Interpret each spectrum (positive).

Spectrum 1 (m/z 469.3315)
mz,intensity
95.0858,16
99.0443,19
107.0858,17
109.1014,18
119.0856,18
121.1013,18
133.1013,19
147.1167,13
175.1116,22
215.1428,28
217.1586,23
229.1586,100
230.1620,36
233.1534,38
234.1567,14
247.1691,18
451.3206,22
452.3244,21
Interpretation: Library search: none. Formula: undetermined. Low-mass fragments fit 119.0856 C9H11+, 109.1014 C8H13+, 107.0858 C8H11+, 99.0443 C5H7O2+, 95.0858 C7H11+. Eluted at 410 s.

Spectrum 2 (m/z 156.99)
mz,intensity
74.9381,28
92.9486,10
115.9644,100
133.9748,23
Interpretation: Likely inorganic or metal-containing ion. Eluted at 410 s.

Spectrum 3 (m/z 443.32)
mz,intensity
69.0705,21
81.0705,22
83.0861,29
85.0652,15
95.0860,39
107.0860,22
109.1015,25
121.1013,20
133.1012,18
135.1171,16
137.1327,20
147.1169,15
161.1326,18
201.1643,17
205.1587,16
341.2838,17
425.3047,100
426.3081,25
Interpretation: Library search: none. Formula: undetermined. Low-mass fragments fit 161.1326 C12H17+, 137.1327 C10H17+, 109.1015 C8H13+, 107.0860 C8H11+, 95.0860 C7H11+, 85.0652 C5H9O+, 83.0861 C6H11+, 81.0705 C6H9+, 69.0705 C5H9+. Eluted at 410 s.

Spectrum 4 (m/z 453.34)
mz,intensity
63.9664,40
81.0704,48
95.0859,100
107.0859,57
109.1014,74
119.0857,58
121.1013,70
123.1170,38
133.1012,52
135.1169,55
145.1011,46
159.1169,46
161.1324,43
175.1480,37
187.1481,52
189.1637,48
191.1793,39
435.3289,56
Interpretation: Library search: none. Formula: undetermined. Low-mass fragments fit 161.1324 C12H17+, 159.1169 C12H15+, 145.1011 C11H13+, 119.0857 C9H11+, 109.1014 C8H13+, 107.0859 C8H11+, 95.0859 C7H11+, 81.0704 C6H9+. Eluted at 411 s.

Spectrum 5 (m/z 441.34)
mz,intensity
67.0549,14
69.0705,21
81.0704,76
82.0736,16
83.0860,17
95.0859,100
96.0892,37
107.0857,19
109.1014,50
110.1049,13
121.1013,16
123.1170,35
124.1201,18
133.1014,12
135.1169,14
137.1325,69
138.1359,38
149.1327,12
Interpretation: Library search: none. Formula: undetermined. Low-mass fragments fit 149.1327 C11H17+, 137.1325 C10H17+, 109.1014 C8H13+, 107.0857 C8H11+, 95.0859 C7H11+, 83.0860 C6H11+, 81.0704 C6H9+, 69.0705 C5H9+, 67.0549 C5H7+. Eluted at 411 s.

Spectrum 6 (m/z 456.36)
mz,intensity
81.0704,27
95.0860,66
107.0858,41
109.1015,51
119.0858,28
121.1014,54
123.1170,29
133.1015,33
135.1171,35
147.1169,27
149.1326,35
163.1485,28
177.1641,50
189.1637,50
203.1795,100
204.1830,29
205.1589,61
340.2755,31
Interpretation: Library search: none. Formula: undetermined. Low-mass fragments fit 163.1485 C12H19+, 149.1326 C11H17+, 119.0858 C9H11+, 109.1015 C8H13+, 107.0858 C8H11+, 95.0860 C7H11+, 81.0704 C6H9+. Eluted at 413 s.

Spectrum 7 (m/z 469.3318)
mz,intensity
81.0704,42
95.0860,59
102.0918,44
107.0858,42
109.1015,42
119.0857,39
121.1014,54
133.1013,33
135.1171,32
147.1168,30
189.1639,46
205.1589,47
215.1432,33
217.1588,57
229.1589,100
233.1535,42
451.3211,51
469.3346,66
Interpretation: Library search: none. Formula: undetermined. Low-mass fragments fit 119.0857 C9H11+, 109.1015 C8H13+, 107.0858 C8H11+, 102.0918 C5H12NO+, 95.0860 C7H11+, 81.0704 C6H9+. Eluted at 413 s.

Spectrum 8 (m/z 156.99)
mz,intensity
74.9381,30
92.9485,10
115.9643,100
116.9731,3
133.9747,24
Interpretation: Likely inorganic or metal-containing ion. Eluted at 413 s.

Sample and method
Organism: Euphorbiaceae
MS platform: Q-Exactive Plus
Preparation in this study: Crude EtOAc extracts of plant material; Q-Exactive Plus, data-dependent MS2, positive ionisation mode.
Extract: ethyl acetate
Material: plant crude extract
Method: Q-Exactive Plus, ddMS2, positive mode
Setting: New Caledonia
Title: New Caledonian Euphorbiaceae part1
MassIVE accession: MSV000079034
